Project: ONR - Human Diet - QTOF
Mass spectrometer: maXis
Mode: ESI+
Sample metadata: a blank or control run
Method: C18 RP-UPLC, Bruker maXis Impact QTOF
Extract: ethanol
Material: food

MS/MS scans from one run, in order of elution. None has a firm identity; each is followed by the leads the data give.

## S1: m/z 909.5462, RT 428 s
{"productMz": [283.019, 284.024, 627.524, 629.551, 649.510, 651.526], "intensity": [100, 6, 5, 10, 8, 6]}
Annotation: C47H83NaO13P+; most likely C47H83O13P as [M+Na]+. No structure assigned. Class: Glycerophospholipids. Confidence 0.89.
Peaks: 283.019 C6H13NaO9P+

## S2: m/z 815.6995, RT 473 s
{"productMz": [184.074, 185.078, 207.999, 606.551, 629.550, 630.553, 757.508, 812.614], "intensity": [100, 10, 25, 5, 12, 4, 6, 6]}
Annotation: C47H96N2O6P+; most likely C47H95N2O6P as [M+H]+. No structure assigned. Confidence 0.98.

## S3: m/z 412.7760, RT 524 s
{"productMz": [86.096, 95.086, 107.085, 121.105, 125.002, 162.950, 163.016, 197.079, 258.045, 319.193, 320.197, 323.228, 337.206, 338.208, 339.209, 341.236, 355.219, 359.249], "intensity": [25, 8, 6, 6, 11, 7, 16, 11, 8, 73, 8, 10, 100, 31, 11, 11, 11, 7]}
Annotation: No confident formula. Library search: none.

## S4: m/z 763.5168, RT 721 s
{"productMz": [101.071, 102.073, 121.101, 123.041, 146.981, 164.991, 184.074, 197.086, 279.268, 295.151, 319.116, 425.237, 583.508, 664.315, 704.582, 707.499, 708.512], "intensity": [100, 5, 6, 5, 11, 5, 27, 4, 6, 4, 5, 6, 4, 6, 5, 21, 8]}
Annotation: No confident formula. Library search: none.
